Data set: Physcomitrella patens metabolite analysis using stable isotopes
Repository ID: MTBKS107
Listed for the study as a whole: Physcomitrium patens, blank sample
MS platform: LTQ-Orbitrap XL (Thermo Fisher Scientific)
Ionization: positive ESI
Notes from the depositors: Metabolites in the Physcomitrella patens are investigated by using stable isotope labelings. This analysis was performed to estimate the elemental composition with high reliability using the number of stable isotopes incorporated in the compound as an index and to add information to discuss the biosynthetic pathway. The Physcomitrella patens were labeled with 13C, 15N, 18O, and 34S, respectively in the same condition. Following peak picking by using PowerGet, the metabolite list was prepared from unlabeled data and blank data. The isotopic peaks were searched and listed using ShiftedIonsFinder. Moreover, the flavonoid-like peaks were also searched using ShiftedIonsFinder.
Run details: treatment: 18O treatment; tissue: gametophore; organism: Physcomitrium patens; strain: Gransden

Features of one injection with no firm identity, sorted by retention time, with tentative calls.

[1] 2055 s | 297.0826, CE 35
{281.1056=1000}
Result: Likely siloxane background ion. A better scan would help confirm this. Confidence 0.93.

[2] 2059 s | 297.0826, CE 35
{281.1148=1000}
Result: Likely siloxane background ion. A better scan would help confirm this. Confidence 0.93.

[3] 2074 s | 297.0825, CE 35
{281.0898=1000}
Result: Likely siloxane background ion. A better scan would help confirm this. Confidence 0.93.

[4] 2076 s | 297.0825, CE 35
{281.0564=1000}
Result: Likely siloxane background ion. A better scan would help confirm this. Confidence 0.93.

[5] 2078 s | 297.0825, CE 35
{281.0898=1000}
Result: Likely siloxane background ion. A better scan would help confirm this. Confidence 0.93.

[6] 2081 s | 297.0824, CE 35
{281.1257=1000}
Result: Likely siloxane background ion. A better scan would help confirm this. Confidence 0.93.

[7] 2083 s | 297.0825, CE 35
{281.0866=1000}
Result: Likely siloxane background ion. A better scan would help confirm this. Confidence 0.93.

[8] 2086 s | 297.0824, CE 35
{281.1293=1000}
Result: Likely siloxane background ion. A better scan would help confirm this. Confidence 0.93.

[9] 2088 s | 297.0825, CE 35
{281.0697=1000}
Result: Likely siloxane background ion. A better scan would help confirm this. Confidence 0.93.

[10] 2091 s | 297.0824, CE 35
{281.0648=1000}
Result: Likely siloxane background ion. A better scan would help confirm this. Confidence 0.93.

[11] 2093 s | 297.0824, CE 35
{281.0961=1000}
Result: Likely siloxane background ion. A better scan would help confirm this. Confidence 0.93.

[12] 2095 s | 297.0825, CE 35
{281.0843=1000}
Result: Likely siloxane background ion. A better scan would help confirm this. Confidence 0.93.

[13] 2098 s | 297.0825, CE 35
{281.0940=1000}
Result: Likely siloxane background ion. A better scan would help confirm this. Confidence 0.93.

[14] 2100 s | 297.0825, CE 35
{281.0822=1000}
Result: Likely siloxane background ion. A better scan would help confirm this. Confidence 0.93.

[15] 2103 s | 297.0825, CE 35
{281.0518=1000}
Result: Likely siloxane background ion. A better scan would help confirm this. Confidence 0.93.

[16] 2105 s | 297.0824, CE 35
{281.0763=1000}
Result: Likely siloxane background ion. A better scan would help confirm this. Confidence 0.93.

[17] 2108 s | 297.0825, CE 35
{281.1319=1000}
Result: Likely siloxane background ion. A better scan would help confirm this. Confidence 0.93.

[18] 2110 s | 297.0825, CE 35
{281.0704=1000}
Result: Likely siloxane background ion. A better scan would help confirm this. Confidence 0.93.

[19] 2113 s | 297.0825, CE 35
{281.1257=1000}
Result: Likely siloxane background ion. A better scan would help confirm this. Confidence 0.93.

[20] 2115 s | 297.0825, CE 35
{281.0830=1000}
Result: Likely siloxane background ion. A better scan would help confirm this. Confidence 0.93.

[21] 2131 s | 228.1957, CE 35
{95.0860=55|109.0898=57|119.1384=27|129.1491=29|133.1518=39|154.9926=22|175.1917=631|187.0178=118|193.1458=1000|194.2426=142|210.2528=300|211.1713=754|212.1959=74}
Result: Ion formula probably C13H26NO2+. A better scan would help confirm this.

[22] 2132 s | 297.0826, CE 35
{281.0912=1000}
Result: Likely siloxane background ion. A better scan would help confirm this. Confidence 0.93.

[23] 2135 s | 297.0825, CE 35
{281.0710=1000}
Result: Likely siloxane background ion. A better scan would help confirm this. Confidence 0.93.

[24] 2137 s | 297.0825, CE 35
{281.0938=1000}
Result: Likely siloxane background ion. A better scan would help confirm this. Confidence 0.93.

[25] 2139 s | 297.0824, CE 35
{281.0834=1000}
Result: Likely siloxane background ion. A better scan would help confirm this. Confidence 0.93.
